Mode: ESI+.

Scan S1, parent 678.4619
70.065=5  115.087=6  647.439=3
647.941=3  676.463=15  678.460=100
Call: Low-mass fragments fit 115.087 C5H11N2O+, 70.065 C4H8N+. Commonly read as 70.065 (proline immonium), though other structures fit. It comes off at 1496 s.

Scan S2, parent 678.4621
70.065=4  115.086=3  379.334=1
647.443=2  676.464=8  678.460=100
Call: Low-mass fragments fit 115.086 C5H11N2O+, 70.065 C4H8N+. Commonly read as 70.065 (proline immonium), though other structures fit. It comes off at 1497 s.

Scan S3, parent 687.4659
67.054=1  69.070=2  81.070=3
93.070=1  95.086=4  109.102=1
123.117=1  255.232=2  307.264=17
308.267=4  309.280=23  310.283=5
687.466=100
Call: Low-mass fragments fit 109.102 C8H13+, 95.086 C7H11+, 93.070 C7H9+, 81.070 C6H9+, 69.070 C5H9+, 67.054 C5H7+. It comes off at 1499 s.

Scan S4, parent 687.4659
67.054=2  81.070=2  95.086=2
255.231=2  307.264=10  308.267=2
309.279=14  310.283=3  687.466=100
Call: Low-mass fragments fit 95.086 C7H11+, 81.070 C6H9+. It comes off at 1500 s.

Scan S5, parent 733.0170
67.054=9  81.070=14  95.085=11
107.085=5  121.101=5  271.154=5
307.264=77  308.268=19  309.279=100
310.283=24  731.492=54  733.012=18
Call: Low-mass fragments fit 95.085 C7H11+, 81.070 C6H9+, 67.054 C5H7+. It comes off at 1517 s.

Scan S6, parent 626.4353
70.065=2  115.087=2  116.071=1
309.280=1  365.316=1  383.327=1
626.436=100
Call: Low-mass fragments fit 116.071 C5H10NO2+, 115.087 C5H11N2O+, 70.065 C4H8N+. Commonly read as 70.065 (proline immonium), though other structures fit. It comes off at 1542 s.

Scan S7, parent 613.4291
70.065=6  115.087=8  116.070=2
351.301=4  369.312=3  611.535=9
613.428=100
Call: Low-mass fragments fit 116.070 C5H10NO2+, 115.087 C5H11N2O+, 70.065 C4H8N+. Commonly read as 70.065 (proline immonium), though other structures fit. It comes off at 1548 s.

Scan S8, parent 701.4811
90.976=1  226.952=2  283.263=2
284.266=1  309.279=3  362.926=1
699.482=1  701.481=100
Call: Tentatively CCCCCCCCC=CCCCCCCCC(=O)OCCOCCOCCOCCOCCOCCOCCOCCOCCO or a related isomer (C36H70O11, [M+Na]+). It comes off at 1581 s.

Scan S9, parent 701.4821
90.977=1  226.952=1  283.264=2 [C18H35O2+]
309.279=3  310.283=1  701.481=100 [C36H70NaO11+ (precursor)]
Call: Tentatively CCCCCCCCC=CCCCCCCCC(=O)OCCOCCOCCOCCOCCOCCOCCOCCOCCO or a related isomer (C36H70O11, [M+Na]+). Confidence 0.50. It comes off at 1583 s.

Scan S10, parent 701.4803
90.977=1  226.952=1  283.264=3 [C18H35O2+]
309.279=2  310.283=1  362.928=1
701.481=100 [C36H70NaO11+ (precursor)]
Call: Tentatively CCCCCCCCC=CCCCCCCCC(=O)OCCOCCOCCOCCOCCOCCOCCOCCOCCO or a related isomer (C36H70O11, [M+Na]+). Confidence 0.51. It comes off at 1586 s.

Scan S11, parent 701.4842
90.977=1  226.952=2  283.263=2 [C18H35O2+]
309.279=2  362.927=1  701.481=100 [C36H70NaO11+ (precursor)]
Call: Tentatively CCCCCCCCC=CCCCCCCCC(=O)OCCOCCOCCOCCOCCOCCOCCOCCOCCO or a related isomer (C36H70O11, [M+Na]+). Confidence 0.51. It comes off at 1588 s.

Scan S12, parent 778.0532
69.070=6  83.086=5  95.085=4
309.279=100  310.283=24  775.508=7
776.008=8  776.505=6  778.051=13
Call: Low-mass fragments fit 83.086 C6H11+, 69.070 C5H9+. It comes off at 1635 s.

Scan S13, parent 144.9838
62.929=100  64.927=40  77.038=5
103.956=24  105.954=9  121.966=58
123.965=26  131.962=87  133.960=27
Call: Likely inorganic or metal-containing ion. Confidence 0.80. It comes off at 1640 s.

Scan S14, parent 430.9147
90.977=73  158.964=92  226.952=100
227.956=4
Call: Likely inorganic or metal-containing ion. Confidence 0.80. It comes off at 1644 s.

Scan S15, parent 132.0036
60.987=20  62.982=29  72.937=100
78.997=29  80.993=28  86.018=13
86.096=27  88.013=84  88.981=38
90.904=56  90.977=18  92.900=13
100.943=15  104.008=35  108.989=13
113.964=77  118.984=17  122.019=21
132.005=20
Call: Precursor loses CO to 104.008, CO2 to 88.013. It comes off at 1660 s.

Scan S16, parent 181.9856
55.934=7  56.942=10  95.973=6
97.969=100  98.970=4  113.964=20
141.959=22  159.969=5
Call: Likely inorganic or metal-containing ion. Confidence 0.80. It comes off at 1668 s.

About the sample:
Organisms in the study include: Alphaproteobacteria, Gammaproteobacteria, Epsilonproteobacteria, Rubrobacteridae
Acquired on: maXis
This injection: method: C18 reversed phase, positive ESI, maXis QToF; material: bacterial cells; extract: acetone extract of biomass
Project: A metabolomics toolbox to assess and compare the metabolic potential of unexplored recalcitrant bacteria
